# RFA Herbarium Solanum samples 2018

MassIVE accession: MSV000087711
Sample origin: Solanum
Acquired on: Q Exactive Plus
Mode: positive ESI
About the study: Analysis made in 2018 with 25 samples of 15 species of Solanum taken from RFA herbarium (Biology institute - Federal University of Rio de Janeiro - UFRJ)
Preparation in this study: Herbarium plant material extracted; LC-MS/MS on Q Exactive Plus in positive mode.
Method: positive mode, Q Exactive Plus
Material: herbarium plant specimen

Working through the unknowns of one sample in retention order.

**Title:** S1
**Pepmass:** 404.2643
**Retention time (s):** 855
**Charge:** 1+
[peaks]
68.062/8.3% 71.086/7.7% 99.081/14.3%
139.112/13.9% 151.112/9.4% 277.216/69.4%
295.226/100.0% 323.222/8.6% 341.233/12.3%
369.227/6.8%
Ion C20H38NO7+, likely [M+NH4]+ of C20H34O7; structure open. This scan alone may not settle the call. Confidence 0.84.
Peak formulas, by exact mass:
  71.086 C5H11+
  99.081 C6H11O+
  139.112 C9H15O+
  151.112 C10H15O+
  277.216 C18H29O2+
  295.226 C18H31O3+
  323.222 C19H31O4+ loss of CH7NO3
  341.233 C19H33O5+ loss of CH5NO2
  369.227 C20H33O6+ loss of H2O + NH3

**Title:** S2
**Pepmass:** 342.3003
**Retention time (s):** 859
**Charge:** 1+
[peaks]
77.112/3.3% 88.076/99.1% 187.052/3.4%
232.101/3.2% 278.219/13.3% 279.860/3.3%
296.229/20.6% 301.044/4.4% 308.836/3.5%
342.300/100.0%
Best ion formula, uncertain: C20H40NO3+. Confidence 0.82.
Chance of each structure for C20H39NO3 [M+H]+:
  16-morpholin-4-ylhexadecanoic acid, O=C(O)CCCCCCCCCCCCCCCN1CCOCC1: 13%
  not listed: 87%
Peak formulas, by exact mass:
  88.076 C4H10NO+
  342.300 C20H40NO3+ precursor

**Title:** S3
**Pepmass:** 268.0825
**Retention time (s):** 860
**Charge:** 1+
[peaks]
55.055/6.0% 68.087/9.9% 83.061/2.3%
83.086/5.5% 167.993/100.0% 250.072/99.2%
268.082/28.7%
Ion C13H18NOS2+, likely [M+H]+ of C13H17NOS2; structure open. Confidence 0.86.
Chance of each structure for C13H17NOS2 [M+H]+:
  3-(1,3-benzothiazol-2-ylsulfanylmethyl)pentan-3-ol, CCC(O)(CC)CSc1nc2ccccc2s1: 23%
  1-(1,3-benzothiazol-2-ylsulfanyl)-2,3-dimethylbutan-2-ol, CC(C)C(C)(O)CSc1nc2ccccc2s1: 16%
  not listed: 61%
Peak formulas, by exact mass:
  55.055 C4H7+
  83.086 C6H11+
  167.993 C7H6NS2+
  250.072 C13H16NS2+ loss of H2O
  268.082 C13H18NOS2+ precursor

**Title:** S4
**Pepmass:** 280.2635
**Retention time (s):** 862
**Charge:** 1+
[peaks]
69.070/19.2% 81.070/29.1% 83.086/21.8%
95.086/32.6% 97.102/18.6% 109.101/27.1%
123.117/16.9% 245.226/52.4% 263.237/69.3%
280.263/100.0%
Probably FA 18:2 amide, C18H33NO, as [M+H]+. Confidence 0.81.
Peak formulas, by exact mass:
  69.070 C5H9+
  81.070 C6H9+
  83.086 C6H11+
  95.086 C7H11+
  97.102 C7H13+
  109.101 C8H13+
  123.117 C9H15+
  245.226 C18H29+ loss of H2O + NH3
  263.237 C18H31O+ loss of NH3
  280.263 C18H34NO+ precursor

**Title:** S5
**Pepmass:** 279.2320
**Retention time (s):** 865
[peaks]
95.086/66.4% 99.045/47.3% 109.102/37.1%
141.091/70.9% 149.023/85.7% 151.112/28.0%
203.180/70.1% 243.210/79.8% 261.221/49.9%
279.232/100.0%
Composition C18H31O2+; not identified further. Confidence 1.00.
Peak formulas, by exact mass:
  95.086 C7H11+
  99.045 C5H7O2+
  109.102 C8H13+
  141.091 C8H13O2+
  151.112 C10H15O+
  203.180 C15H23+ loss of C3H8O2
  243.210 C18H27+ loss of 2 H2O
  261.221 C18H29O+ loss of H2O
  279.232 C18H31O2+ precursor

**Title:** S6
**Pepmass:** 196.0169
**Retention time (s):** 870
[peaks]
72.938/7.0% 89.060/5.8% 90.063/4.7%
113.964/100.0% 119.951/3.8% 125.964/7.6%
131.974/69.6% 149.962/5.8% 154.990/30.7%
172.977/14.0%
Likely inorganic or metal-containing ion. Confidence 0.80.

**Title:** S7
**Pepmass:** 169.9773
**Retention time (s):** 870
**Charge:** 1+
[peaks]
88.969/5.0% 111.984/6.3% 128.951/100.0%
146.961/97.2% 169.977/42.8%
Likely inorganic or metal-containing ion. Confidence 0.80.

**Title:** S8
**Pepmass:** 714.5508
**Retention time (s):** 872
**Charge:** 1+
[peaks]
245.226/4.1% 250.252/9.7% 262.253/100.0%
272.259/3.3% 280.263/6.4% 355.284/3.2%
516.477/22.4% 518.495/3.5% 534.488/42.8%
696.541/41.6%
Ion C40H76NO9+, likely [M+H]+ of C40H75NO9; structure open. Likely class: Sphingolipids. Confidence 0.95.
Peak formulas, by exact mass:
  245.226 C18H29+
  250.252 C17H32N+
  262.253 C18H32N+
  280.263 C18H34NO+
  516.477 C34H62NO2+
  534.488 C34H64NO3+
  696.541 C40H74NO8+ loss of H2O
